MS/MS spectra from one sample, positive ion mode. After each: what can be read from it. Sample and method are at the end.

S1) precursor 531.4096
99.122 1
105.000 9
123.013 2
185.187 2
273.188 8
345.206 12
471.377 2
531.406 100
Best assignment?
Ion formula probably C30H59O5S+. RT = 350 s

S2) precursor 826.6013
184.072 30 C5H15NO4P+
185.075 2
549.487 29 C35H65O4+
808.585 77 C46H83NO8P+ (H2O lost)
826.593 100 C46H85NO9P+ precursor
Best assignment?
C46H85NO9P+; most likely C46H84NO9P as [M+H]+. No structure assigned. (p = 0.74). RT = 303 s

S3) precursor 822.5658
184.072 24 C5H15NO4P+
639.494 6 C34H72O8P+
763.486 9
804.554 74 C46H79NO8P+ (H2O lost)
822.563 100 C46H81NO9P+ precursor
What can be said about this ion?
Probably PC 38:6;O, C46H80NO9P, as [M+H]+. (p = 0.83). RT = 269 s

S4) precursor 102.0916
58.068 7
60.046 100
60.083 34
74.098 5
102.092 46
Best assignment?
Ion formula probably C5H12NO+. RT = 242 s

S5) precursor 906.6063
629.552 100 C41H73O4+
889.582 15 C47H86O13P+ (NH3 lost)
906.608 16 C47H89NO13P+ precursor
Best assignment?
C47H89NO13P+; most likely C47H85O13P as [M+NH4]+. No structure assigned. (p = 0.82). RT = 367 s

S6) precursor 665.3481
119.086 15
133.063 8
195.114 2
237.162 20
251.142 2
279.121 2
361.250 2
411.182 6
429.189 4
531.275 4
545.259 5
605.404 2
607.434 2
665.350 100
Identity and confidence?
Fragments with one fitting formula: 119.086 C9H11+. RT = 262 s

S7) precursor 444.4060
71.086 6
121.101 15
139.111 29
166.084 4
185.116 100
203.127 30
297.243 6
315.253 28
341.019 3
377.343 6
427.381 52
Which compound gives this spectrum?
The ion is C26H54NO4+. This ion alone may not settle the call. RT = 332 s

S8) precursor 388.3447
57.073 3
71.087 5
101.060 9 C5H9O2+
111.044 14 C6H7O2+
129.054 78 C6H9O3+
133.085 3
147.065 25 C6H11O4+
241.179 17
259.191 23 C14H27O4+ (piece *OC(=O)CCCCC(=O)OCC(CC)CCCC)
339.292 5
357.296 4
370.349 6
371.225 12
371.316 100 C22H43O4+ (NH3 lost)
Which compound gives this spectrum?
[M+NH4]+ of C22H42O4, probably Di(2-ethylhexyl) adipate, CCCCC(CC)COC(=O)CCCCC(=O)OCC(CC)CCCC. (p = 0.84). RT = 255 s.
Candidates for C22H42O4 [M+NH4]+, with the chance of each: Di(2-ethylhexyl) adipate, CCCCC(CC)COC(=O)CCCCC(=O)OCC(CC)CCCC, p=84%; Dioctyl adipate, CCCCCCCCOC(=O)CCCCC(=O)OCCCCCCCC, p=7%; not listed, p=9%

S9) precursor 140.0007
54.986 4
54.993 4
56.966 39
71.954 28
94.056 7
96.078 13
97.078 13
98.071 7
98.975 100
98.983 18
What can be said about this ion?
Likely inorganic or metal-containing ion. (p = 0.80). RT = 221 s

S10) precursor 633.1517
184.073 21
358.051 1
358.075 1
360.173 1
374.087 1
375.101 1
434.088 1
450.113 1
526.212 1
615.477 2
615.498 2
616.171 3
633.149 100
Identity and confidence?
Candidate ion formulas, none certain: C35H25N2O10+ (score 0.10, explains 68%). RT = 239 s

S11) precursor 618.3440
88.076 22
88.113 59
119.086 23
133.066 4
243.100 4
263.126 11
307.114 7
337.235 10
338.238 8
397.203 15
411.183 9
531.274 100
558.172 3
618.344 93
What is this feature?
Fragments with one fitting formula: 119.086 C9H11+, 88.113 C5H14N+, 88.076 C4H10NO+. RT = 184 s

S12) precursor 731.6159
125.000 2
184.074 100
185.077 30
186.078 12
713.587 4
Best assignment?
Candidate ion formulas, none certain: C41H83N2O8+ (score 0.21, explains 80%). RT = 365 s

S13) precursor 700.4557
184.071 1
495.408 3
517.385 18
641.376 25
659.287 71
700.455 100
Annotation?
Ion formula probably C35H68NNaO9P+. RT = 194 s

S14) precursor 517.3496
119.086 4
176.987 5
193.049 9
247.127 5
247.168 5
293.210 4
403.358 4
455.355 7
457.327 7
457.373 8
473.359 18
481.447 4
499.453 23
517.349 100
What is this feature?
Losses from the precursor: CO2 to 473.359, C2H4O2 to 457.327. Fragments with one fitting formula: 119.086 C9H11+. RT = 189 s

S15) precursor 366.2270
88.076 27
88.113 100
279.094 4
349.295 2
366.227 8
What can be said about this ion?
Candidate ion formulas, none certain: C20H32NO5+ (score 0.59, explains 73%). Assuming C20H32NO5+: fragments: 88.113 C5H14N+, 88.076 C4H10NO+. RT = 204 s

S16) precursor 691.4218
184.074 13 C9H12O4+•
301.141 34 C16H22NaO4+
301.162 2
411.932 2
413.266 100 C24H38NaO4+
437.312 4
673.521 6
689.167 2
691.425 35 C40H60NaO8+ precursor
Best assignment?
C40H60NaO8+; most likely C40H60O8 as [M+Na]+. No structure assigned. (p = 0.74). RT = 246 s

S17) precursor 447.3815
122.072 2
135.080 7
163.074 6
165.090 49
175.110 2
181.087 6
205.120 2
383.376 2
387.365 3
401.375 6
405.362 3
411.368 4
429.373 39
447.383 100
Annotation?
Losses from the precursor: CH2O2 to 401.375. Fragments with one fitting formula: 135.080 C9H11O+. RT = 373 s

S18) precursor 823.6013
162.956 1
184.073 16 C5H15NO4P+
185.076 4
186.078 1
198.089 1 C6H17NO4P+
640.482 1
763.470 1
764.470 7
823.601 100 C46H84N2O8P+ precursor
Identity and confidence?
Probably PC 38:6, C46H80NO8P, as [M+NH4]+. (p = 0.79). RT = 392 s

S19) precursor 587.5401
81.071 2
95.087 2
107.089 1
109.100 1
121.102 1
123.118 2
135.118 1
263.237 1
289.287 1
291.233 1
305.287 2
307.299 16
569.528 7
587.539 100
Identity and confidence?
Candidate ion formulas, none certain: C39H71O3+ (score 0.96, explains 48%). If right, neutral C39H70O3, [M+H]+. Assuming C39H71O3+: fragment formulas: 569.528 C39H69O2+, 307.299 C21H39O+, 291.233 C19H31O2+, 263.237 C18H31O+, 135.118 C10H15+. Losses from the precursor: H2O to 569.528. RT = 444 s

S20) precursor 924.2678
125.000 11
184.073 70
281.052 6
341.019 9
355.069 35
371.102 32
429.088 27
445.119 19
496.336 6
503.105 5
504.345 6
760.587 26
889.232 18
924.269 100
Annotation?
Likely siloxane background ion. A better scan would help confirm this. (p = 0.93). RT = 407 s

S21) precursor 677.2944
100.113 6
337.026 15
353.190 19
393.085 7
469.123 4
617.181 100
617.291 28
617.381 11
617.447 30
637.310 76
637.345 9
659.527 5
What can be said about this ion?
Losses from the precursor: C12H20O10 to 353.190. Fragments with one fitting formula: 100.113 C6H14N+. RT = 207 s

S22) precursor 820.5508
184.072 2
219.173 1
384.149 2
602.319 3
619.465 1
637.480 13
691.391 1
761.474 19 C41H71NaO9P+ (C3H9N lost)
802.590 1
820.546 100 C44H80NNaO9P+ precursor
What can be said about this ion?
C44H80NNaO9P+; most likely C44H80NO9P as [M+Na]+. No structure assigned. (p = 0.90). RT = 303 s

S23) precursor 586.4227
104.107 3 C5H14NO+
133.099 1
157.104 2
439.351 1
506.376 2
527.348 43 C27H53NaO6P+ (C3H9N lost)
586.422 100 C30H62NNaO6P+ precursor
What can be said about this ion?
Probably LPC O-22:1, C30H62NO6P, as [M+Na]+. (p = 0.75). RT = 238 s

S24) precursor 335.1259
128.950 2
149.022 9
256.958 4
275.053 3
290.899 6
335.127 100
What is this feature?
The ion is C19H20NaO4+. This ion alone may not settle the call. RT = 242 s

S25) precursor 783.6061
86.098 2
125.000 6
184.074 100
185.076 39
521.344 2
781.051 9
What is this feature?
Ion formula probably C45H85NO7P+. What was isolated is the M+1 isotope of that ion. (p = 0.80). RT = 359 s

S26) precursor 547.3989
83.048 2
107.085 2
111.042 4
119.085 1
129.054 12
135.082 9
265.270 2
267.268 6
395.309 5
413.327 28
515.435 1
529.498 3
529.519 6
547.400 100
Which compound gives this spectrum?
Fragments with one fitting formula: 119.085 C9H11+, 107.085 C8H11+. RT = 368 s

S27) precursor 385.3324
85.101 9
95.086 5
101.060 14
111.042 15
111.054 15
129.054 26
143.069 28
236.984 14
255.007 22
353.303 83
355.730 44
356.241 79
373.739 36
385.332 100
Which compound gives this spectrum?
Ion formula probably C23H45O4+. A better scan would help confirm this. RT = 309 s

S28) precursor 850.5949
184.073 20 C5H15NO4P+
667.525 8 C36H76O8P+
791.517 11
832.585 80 C48H83NO8P+ (H2O lost)
850.598 100 C48H85NO9P+ precursor
What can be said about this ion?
Probably PC 40:6;O, C48H84NO9P, as [M+H]+. (p = 0.85). RT = 313 s

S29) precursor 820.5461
184.071 2
384.155 3 C16H28NNaO6P+
602.326 3
637.479 13
761.472 16 C41H71NaO9P+ (C3H9N lost)
817.837 1
817.887 1
820.545 100 C44H80NNaO9P+ precursor
What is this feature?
C44H80NNaO9P+; most likely C44H80NO9P as [M+Na]+. No structure assigned. (p = 0.90). RT = 277 s

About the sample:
Preparation in this study: Serum lipid extraction.
Study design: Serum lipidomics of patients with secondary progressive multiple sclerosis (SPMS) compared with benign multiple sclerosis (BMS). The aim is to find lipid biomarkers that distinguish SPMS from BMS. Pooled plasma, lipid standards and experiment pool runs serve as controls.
Sample: run type: pooled QC; method: LC-QTOF positive mode
Study: Metabolomics Workbench ST000688 - GNPS - Biomarkers for different types of Multiple Scelerosis (MS) (BMS vs SPMS lipidomics)
Repository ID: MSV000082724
